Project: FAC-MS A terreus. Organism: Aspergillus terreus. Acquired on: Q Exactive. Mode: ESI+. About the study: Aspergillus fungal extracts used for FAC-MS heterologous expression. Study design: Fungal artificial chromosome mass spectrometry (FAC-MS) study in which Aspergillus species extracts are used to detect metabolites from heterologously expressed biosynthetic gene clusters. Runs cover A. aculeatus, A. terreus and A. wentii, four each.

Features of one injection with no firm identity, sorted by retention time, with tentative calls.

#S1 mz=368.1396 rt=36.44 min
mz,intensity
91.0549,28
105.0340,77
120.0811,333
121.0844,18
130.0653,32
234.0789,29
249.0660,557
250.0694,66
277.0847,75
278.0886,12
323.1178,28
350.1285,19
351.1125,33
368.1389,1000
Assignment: Small ions: 130.0653 C9H8N+, 120.0811 C8H10N+. Formula: undetermined. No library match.

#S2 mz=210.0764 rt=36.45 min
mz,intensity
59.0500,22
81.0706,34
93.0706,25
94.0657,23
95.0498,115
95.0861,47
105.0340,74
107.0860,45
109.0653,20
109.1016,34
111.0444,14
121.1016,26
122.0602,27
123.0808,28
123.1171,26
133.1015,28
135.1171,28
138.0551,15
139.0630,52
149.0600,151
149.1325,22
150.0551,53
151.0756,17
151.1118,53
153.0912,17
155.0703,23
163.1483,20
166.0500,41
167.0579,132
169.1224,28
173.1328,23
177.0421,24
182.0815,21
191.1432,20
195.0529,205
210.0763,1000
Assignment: Small ions: 155.0703 C8H11O3+, 151.0756 C9H11O2+, 138.0551 C7H8NO2+, 123.0808 C8H11O+, 122.0602 C7H8NO+, 111.0444 C6H7O2+, 109.0653 C7H9O+, 107.0860 C8H11+, 95.0861 C7H11+, 95.0498 C6H7O+, 94.0657 C6H8N+. Formula: undetermined. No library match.

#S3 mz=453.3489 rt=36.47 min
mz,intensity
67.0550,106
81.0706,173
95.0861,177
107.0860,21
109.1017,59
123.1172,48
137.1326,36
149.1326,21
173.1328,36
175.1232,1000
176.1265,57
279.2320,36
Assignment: Small ions: 109.1017 C8H13+, 95.0861 C7H11+. Formula: undetermined. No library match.

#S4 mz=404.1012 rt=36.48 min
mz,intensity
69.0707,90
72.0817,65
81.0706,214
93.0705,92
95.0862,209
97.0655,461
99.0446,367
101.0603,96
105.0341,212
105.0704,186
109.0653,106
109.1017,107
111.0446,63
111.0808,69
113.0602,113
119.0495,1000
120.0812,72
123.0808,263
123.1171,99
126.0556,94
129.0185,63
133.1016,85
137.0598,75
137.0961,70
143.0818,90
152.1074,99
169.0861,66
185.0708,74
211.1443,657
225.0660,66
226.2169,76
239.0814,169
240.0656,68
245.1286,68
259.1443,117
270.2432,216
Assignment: Small ions: 152.1074 C9H14NO+, 143.0818 C6H11N2O2+, 137.0961 C9H13O+, 133.1016 C10H13+, 129.0185 C5H5O4+, 126.0556 C6H8NO2+, 123.1171 C9H15+, 123.0808 C8H11O+, 120.0812 C8H10N+, 113.0602 C6H9O2+, 111.0808 C7H11O+, 111.0446 C6H7O2+, 109.1017 C8H13+, 109.0653 C7H9O+, 105.0704 C8H9+, 101.0603 C5H9O2+, 99.0446 C5H7O2+, 95.0862 C7H11+. Formula: undetermined. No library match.

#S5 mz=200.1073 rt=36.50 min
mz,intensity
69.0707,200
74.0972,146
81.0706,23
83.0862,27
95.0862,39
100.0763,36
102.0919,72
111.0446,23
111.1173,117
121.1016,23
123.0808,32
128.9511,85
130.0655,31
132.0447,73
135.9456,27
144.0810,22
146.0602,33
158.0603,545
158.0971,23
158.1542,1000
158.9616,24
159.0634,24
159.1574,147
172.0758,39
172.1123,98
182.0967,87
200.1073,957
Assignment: Small ions: 172.1123 C12H14N+. Formula: undetermined. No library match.

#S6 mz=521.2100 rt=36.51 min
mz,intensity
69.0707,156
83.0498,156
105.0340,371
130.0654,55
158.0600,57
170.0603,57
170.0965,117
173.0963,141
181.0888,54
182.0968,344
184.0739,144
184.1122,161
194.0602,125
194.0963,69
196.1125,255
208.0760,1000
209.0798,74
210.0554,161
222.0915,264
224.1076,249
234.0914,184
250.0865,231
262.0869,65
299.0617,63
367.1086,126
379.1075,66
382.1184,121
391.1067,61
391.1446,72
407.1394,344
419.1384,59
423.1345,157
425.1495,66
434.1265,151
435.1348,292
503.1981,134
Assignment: Small ions: 170.0965 C12H12N+, 158.0600 C10H8NO+, 130.0654 C9H8N+. Formula: undetermined. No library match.

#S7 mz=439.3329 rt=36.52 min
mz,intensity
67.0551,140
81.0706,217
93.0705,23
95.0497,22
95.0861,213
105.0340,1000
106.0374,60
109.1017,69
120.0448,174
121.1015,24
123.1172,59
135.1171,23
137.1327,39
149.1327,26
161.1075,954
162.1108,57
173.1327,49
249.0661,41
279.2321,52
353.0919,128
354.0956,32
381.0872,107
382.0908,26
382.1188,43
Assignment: Small ions: 161.1075 C10H13N2+, 123.1172 C9H15+, 109.1017 C8H13+, 95.0861 C7H11+. Formula: undetermined. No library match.

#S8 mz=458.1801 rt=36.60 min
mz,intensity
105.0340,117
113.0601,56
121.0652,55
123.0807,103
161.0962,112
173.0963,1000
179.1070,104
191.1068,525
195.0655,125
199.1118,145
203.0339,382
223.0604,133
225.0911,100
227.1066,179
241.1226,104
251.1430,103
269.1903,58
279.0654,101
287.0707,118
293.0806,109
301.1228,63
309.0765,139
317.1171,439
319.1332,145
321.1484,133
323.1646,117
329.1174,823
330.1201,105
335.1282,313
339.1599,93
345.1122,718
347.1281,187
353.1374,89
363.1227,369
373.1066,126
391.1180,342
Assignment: Reads as calcium adduct ion (CaC18H35O9Na+). Confidence 0.50.

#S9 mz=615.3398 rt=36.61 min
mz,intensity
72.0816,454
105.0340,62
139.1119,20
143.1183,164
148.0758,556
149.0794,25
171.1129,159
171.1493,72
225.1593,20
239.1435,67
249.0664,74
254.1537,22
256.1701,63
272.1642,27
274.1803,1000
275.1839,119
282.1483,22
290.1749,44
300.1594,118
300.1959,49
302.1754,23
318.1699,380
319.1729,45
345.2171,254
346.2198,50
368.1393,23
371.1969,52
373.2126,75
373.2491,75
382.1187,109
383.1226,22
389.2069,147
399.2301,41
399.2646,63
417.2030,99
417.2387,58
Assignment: Small ions: 171.1493 C9H19N2O+, 171.1129 C8H15N2O2+, 143.1183 C7H15N2O+. Formula: undetermined. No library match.

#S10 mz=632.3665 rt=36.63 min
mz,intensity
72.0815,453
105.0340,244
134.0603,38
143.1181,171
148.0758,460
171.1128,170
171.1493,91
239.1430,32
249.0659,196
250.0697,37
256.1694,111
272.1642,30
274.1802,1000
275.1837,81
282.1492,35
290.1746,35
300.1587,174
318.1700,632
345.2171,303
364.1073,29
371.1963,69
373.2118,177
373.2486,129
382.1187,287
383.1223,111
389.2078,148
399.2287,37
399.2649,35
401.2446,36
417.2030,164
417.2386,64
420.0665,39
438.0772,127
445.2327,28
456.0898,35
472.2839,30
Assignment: Small ions: 171.1493 C9H19N2O+, 171.1128 C8H15N2O2+, 143.1181 C7H15N2O+. Formula: undetermined. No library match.

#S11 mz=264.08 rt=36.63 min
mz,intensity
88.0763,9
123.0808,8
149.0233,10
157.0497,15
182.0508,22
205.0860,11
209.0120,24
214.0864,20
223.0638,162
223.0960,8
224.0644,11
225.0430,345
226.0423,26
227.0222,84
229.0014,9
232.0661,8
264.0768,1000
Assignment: Reads as siloxane background ion. Confidence 0.95.

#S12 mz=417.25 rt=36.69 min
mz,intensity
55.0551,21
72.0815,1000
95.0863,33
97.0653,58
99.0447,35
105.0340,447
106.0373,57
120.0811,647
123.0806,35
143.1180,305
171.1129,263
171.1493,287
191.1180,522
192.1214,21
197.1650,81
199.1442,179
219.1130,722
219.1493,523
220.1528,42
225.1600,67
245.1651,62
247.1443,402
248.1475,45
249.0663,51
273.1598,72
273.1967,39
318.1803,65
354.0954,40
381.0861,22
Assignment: Small ions: 171.1493 C9H19N2O+, 171.1129 C8H15N2O2+, 143.1180 C7H15N2O+, 120.0811 C8H10N+, 97.0653 C6H9O+. Formula: undetermined. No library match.

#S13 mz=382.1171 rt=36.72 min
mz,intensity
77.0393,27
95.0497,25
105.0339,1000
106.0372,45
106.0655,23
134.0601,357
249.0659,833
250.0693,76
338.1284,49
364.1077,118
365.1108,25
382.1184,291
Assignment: Formula: undetermined. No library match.

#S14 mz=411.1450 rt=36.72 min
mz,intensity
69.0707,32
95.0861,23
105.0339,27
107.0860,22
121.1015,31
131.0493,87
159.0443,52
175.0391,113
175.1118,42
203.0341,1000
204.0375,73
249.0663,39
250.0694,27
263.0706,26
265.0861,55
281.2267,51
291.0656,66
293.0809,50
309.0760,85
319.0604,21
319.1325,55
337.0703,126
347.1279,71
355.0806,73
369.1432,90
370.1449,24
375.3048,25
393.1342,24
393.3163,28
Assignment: Formula: undetermined. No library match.

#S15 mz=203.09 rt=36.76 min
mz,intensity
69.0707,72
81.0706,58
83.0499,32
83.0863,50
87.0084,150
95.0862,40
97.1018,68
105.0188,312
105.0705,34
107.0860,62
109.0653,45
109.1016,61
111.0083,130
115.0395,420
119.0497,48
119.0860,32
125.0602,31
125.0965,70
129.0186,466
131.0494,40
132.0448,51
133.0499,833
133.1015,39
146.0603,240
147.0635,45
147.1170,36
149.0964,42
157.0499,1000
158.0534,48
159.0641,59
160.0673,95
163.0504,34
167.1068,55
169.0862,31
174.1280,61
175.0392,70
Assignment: Small ions: 157.0499 C7H9O4+, 133.0499 C5H9O4+, 129.0186 C5H5O4+, 125.0965 C8H13O+, 115.0395 C5H7O3+, 97.1018 C7H13+. Formula: undetermined. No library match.
